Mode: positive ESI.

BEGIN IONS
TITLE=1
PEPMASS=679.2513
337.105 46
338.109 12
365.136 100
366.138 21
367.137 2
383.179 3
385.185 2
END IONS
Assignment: Formula candidates: C40H39O10+ (score 0.12, explains 89%). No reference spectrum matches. tR 345 s.

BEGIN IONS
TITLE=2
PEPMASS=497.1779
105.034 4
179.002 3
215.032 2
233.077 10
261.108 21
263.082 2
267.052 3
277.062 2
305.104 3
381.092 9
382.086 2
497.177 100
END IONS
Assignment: C25H30NaO9+; most likely C25H30O9 as [M+Na]+. No structure assigned. A better scan would help confirm this. tR 337 s.
Assigned peaks: 105.034 = C7H5O+ | 233.077 = C11H14NaO4+ | 261.108 = C13H18NaO4+ | 267.052 = C12H11O7+ | 305.104 = C16H17O6+ | 381.092 = C19H18NaO7+ | 497.177 = precursor

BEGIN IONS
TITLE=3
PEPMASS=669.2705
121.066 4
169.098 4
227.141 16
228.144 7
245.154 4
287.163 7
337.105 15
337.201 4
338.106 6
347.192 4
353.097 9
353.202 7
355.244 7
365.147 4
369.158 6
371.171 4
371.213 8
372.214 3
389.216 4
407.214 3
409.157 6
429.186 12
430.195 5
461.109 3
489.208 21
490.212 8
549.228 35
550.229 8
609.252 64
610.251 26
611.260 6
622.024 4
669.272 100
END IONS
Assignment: Best ion formula, uncertain: C30H46NaO15+. tR 324 s.
Assigned peaks: 121.066 = C8H9O+ | 365.147 = C15H25O10+ | 369.158 = C18H25O8+ | 409.157 = C13H29O14+ | 429.186 = C22H30NaO7+ | 489.208 = C24H34NaO9+ | 609.252 = C28H42NaO13+ loss of C2H4O2 | 669.272 = precursor

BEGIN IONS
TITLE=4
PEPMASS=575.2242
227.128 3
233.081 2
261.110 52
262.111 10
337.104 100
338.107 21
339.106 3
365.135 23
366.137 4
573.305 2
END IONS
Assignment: Best ion formula, uncertain: C31H36NaO9+. tR 336 s.

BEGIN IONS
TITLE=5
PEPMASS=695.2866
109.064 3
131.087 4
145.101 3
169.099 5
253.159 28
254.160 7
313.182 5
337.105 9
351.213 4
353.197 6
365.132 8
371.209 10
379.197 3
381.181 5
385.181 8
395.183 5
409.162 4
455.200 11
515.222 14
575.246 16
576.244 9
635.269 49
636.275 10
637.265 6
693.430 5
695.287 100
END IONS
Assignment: Best ion formula, uncertain: C32H48NaO15+. tR 331 s.
Assigned peaks: 131.087 = C10H11+ | 145.101 = C11H13+ | 313.182 = C20H25O3+ | 385.181 = C17H30NaO8+ | 395.183 = C22H28NaO5+ | 409.162 = C22H26NaO6+ | 455.200 = C24H32NaO7+ | 515.222 = C26H36NaO9+ | 635.269 = C30H44NaO13+ loss of C2H4O2 | 695.287 = precursor

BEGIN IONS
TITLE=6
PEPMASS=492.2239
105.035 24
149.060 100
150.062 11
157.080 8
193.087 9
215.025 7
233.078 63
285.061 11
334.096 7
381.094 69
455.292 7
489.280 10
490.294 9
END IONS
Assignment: Ion formula C25H34NO9+; adduct and structure open. This ion alone may not settle the call. tR 340 s.

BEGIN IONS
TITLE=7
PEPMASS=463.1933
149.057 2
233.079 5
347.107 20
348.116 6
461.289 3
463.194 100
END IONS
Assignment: C22H32NaO9+; most likely C22H32O9 as [M+Na]+. No structure assigned. tR 321 s.
Assigned peaks: 149.057 = C7H10NaO2+ | 347.107 = C16H20NaO7+ | 463.194 = precursor

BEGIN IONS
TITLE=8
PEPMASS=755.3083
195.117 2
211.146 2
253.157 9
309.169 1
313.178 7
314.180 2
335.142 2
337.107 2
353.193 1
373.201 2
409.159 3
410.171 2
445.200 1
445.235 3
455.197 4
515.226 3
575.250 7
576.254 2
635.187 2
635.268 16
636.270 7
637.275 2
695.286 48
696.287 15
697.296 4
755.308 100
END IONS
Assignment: Best ion formula, uncertain: C34H52NaO17+. tR 330 s.
Assigned peaks: 455.197 = C22H31O10+ | 575.250 = C28H40NaO11+ | 695.286 = C32H48NaO15+ loss of C2H4O2 | 755.308 = precursor

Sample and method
Species: Homo sapiens
Instrument: maXis
Preparation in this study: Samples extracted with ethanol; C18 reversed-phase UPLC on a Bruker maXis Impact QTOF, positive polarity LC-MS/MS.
Material: skin swab
Clinical group: healthy late preterm infant
Method: C18 RP-UPLC maXis Impact positive mode
Repository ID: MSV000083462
